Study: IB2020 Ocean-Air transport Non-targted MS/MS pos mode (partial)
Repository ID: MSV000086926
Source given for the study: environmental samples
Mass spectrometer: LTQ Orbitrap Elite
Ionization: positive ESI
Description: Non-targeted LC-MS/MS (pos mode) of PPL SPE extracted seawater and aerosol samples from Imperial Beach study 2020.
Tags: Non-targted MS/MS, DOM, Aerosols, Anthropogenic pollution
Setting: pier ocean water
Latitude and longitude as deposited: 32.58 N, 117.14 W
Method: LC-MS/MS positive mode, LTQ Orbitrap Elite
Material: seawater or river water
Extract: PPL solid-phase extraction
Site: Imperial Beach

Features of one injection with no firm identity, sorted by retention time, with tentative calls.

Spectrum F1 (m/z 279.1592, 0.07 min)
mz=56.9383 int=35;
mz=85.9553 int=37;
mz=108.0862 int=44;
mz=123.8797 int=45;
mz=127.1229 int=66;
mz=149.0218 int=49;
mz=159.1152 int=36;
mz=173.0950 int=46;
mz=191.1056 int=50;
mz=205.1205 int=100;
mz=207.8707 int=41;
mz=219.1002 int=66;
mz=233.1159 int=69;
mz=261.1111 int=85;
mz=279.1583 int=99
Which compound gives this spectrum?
Ion formula probably C16H23O4+.
Peak formulas, by exact mass: 149.0218 C8H5O3+; 159.1152 C12H15+; 173.0950 C12H13O+; 191.1056 C12H15O2+; 205.1205 C13H17O2+; 219.1002 C13H15O3+; 233.1159 C14H17O3+; 279.1583 C16H23O4+ precursor

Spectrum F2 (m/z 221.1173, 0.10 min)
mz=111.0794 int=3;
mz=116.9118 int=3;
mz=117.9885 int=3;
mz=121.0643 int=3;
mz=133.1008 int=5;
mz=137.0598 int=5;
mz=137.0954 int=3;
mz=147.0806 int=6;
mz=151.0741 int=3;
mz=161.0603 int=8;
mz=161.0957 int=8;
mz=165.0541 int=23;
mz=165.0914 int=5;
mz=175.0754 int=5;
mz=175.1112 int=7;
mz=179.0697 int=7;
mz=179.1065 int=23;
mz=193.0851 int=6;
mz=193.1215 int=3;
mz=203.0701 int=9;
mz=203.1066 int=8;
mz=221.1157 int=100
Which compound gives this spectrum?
Ion C13H17O3+, likely [M+H]+ of C13H16O3; structure open.
Peak formulas, by exact mass: 111.0794 C7H11O+; 121.0643 C8H9O+; 133.1008 C10H13+; 137.0598 C8H9O2+; 137.0954 C9H13O+; 147.0806 C10H11O+; 151.0741 C9H11O2+; 161.0957 C11H13O+; 165.0541 C9H9O3+; 175.0754 C11H11O2+; 175.1112 C12H15O+; 179.0697 C10H11O3+; 179.1065 C11H15O2+; 193.0851 C11H13O3+; 193.1215 C12H17O2+; 203.1066 C13H15O2+; 221.1157 C13H17O3+ precursor

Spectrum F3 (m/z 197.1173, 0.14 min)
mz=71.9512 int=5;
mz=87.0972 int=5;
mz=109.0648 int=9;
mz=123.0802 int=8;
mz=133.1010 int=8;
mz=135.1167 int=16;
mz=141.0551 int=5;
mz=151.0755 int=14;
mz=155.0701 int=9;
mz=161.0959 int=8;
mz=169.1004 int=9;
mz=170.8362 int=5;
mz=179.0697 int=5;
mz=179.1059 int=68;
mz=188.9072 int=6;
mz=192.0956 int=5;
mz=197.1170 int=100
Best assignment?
[M+H]+ of C11H16O3; best candidate, uncertain: Loliolide, CC1(C)CC(O)CC2(C)OC(=O)C=C12.
Peak formulas, by exact mass: 109.0648 C7H9O+; 123.0802 C8H11O+; 133.1010 C10H13+; 135.1167 C10H15+; 151.0755 C9H11O2+; 155.0701 C8H11O3+; 161.0959 C11H13O+; 179.1059 C11H15O2+; 197.1170 C11H17O3+ precursor
Structure candidates for C11H16O3 [M+H]+, most likely first: Loliolide, CC1(C)CC(O)CC2(C)OC(=O)C=C12 (0.58); not listed (0.42)

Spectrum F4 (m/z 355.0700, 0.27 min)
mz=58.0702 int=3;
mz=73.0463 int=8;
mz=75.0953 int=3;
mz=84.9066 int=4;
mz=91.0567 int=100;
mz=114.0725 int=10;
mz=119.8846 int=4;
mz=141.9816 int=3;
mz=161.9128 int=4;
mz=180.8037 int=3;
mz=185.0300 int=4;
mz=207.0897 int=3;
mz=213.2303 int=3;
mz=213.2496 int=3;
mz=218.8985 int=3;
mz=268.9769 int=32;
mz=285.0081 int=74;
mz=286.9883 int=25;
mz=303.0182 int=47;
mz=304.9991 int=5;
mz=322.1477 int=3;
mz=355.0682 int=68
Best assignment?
Likely siloxane background ion. A better scan would help confirm this.

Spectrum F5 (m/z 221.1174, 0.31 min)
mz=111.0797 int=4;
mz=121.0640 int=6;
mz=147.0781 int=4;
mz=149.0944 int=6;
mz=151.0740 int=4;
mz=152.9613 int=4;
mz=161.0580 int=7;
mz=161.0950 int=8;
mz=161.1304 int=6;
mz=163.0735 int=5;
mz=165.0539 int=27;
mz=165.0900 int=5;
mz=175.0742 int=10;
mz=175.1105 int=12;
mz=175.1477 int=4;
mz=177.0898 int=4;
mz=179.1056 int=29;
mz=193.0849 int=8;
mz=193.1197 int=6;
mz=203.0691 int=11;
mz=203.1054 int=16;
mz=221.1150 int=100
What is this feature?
Ion C13H17O3+, likely [M+H]+ of C13H16O3; structure open.
Peak formulas, by exact mass: 111.0797 C7H11O+; 121.0640 C8H9O+; 151.0740 C9H11O2+; 161.0950 C11H13O+; 165.0539 C9H9O3+; 165.0900 C10H13O2+; 175.0742 C11H11O2+; 175.1105 C12H15O+; 177.0898 C11H13O2+; 179.1056 C11H15O2+; 193.0849 C11H13O3+; 203.1054 C13H15O2+; 221.1150 C13H17O3+ precursor

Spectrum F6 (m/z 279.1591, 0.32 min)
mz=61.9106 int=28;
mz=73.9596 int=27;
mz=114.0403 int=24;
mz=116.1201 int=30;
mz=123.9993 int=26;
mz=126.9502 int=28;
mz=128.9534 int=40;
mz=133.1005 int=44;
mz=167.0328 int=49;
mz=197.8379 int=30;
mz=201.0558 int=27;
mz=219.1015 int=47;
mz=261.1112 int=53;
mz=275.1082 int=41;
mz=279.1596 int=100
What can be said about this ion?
Ion formula probably C16H23O4+.

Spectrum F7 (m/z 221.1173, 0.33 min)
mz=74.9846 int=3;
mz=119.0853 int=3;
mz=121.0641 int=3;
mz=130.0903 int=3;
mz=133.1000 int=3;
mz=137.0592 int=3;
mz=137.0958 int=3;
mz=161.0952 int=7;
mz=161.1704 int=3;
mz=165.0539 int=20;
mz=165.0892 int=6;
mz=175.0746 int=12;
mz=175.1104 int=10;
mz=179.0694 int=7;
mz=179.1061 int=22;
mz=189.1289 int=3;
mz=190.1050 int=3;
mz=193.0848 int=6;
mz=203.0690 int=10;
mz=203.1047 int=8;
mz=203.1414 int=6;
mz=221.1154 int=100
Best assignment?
Ion C13H17O3+, likely [M+H]+ of C13H16O3; structure open.
Peak formulas, by exact mass: 119.0853 C9H11+; 121.0641 C8H9O+; 133.1000 C10H13+; 137.0592 C8H9O2+; 137.0958 C9H13O+; 161.0952 C11H13O+; 165.0539 C9H9O3+; 175.0746 C11H11O2+; 175.1104 C12H15O+; 179.0694 C10H11O3+; 179.1061 C11H15O2+; 193.0848 C11H13O3+; 221.1154 C13H17O3+ precursor

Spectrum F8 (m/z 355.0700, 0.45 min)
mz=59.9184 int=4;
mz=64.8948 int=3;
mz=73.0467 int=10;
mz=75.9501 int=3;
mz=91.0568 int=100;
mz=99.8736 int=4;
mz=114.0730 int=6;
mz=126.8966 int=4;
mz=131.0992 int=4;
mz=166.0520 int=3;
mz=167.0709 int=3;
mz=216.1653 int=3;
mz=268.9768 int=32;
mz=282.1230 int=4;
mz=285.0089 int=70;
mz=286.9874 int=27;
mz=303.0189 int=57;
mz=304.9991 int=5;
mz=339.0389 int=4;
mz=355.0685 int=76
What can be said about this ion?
Likely siloxane background ion. A better scan would help confirm this.

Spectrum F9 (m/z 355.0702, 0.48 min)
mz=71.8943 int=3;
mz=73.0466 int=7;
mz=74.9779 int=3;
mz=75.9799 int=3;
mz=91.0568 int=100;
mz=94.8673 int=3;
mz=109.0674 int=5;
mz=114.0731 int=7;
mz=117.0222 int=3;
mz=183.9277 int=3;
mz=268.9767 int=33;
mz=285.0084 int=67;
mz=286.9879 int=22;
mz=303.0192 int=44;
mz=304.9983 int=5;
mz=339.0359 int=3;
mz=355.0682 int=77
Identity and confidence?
Likely siloxane background ion.

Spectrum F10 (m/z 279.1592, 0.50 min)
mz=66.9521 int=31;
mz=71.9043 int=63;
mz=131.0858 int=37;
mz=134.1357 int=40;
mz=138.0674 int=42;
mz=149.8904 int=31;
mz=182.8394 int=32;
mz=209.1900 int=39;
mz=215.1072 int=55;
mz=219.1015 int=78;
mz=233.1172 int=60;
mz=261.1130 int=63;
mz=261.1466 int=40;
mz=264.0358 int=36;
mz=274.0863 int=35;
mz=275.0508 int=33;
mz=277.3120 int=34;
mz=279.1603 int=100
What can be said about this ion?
Ion formula probably C16H23O4+.

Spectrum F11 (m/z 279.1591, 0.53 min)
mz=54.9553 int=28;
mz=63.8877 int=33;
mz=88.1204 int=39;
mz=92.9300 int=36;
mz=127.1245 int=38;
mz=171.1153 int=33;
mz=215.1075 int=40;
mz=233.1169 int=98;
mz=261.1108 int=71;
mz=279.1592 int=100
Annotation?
Ion C16H23O4+, likely [M+H]+ of C16H22O4; structure open.

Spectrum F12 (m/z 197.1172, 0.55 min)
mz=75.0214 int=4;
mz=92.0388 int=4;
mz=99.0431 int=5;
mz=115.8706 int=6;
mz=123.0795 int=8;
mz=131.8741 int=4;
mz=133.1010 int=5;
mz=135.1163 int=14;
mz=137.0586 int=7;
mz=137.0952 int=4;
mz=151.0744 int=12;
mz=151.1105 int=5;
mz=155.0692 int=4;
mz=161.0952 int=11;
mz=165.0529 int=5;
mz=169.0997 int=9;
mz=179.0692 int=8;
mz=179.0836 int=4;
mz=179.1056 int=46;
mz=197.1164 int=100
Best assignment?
[M+H]+ of C11H16O3; best candidate, uncertain: Loliolide, CC1(C)CC(O)CC2(C)OC(=O)C=C12.
Peak formulas, by exact mass: 99.0431 C5H7O2+; 123.0795 C8H11O+; 133.1010 C10H13+; 135.1163 C10H15+; 137.0586 C8H9O2+; 137.0952 C9H13O+; 151.0744 C9H11O2+; 151.1105 C10H15O+; 155.0692 C8H11O3+; 161.0952 C11H13O+; 179.1056 C11H15O2+; 197.1164 C11H17O3+ precursor
Structure candidates for C11H16O3 [M+H]+, most likely first: Loliolide, CC1(C)CC(O)CC2(C)OC(=O)C=C12 (0.59); not listed (0.41)

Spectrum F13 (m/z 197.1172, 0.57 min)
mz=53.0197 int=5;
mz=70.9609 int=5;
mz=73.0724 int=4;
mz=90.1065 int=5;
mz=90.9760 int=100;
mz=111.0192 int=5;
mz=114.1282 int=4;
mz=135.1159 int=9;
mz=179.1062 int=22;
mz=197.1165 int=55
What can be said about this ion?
The ion is C11H17O3+. A better scan would help confirm this.

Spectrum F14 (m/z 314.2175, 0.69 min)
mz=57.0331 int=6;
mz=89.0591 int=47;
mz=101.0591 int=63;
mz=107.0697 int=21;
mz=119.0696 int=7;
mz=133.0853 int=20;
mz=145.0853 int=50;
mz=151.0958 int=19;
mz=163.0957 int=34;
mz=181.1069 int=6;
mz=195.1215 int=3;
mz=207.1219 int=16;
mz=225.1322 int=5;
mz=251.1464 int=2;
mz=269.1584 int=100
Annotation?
Ion C13H32NO7+, likely [M+NH4]+ of C13H28O7; structure open.
Peak formulas, by exact mass: 57.0331 C3H5O+; 89.0591 C4H9O2+; 101.0591 C5H9O2+; 107.0697 C4H11O3+; 119.0696 C5H11O3+; 133.0853 C6H13O3+; 145.0853 C7H13O3+; 151.0958 C6H15O4+; 163.0957 C7H15O4+; 181.1069 C7H17O5+; 225.1322 C9H21O6+; 269.1584 C11H25O7+

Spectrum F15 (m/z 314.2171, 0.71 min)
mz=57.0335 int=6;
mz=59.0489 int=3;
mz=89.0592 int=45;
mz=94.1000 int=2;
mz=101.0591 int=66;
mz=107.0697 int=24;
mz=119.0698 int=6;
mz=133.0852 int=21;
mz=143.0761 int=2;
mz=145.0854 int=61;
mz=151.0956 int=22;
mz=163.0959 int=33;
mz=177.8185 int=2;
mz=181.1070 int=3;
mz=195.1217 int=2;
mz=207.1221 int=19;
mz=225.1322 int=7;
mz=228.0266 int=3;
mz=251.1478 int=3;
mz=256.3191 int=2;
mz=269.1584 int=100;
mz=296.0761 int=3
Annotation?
Ion C13H32NO7+, likely [M+NH4]+ of C13H28O7; structure open.
Peak formulas, by exact mass: 57.0335 C3H5O+; 89.0592 C4H9O2+; 101.0591 C5H9O2+; 107.0697 C4H11O3+; 119.0698 C5H11O3+; 133.0852 C6H13O3+; 145.0854 C7H13O3+; 151.0956 C6H15O4+; 163.0959 C7H15O4+; 225.1322 C9H21O6+; 269.1584 C11H25O7+
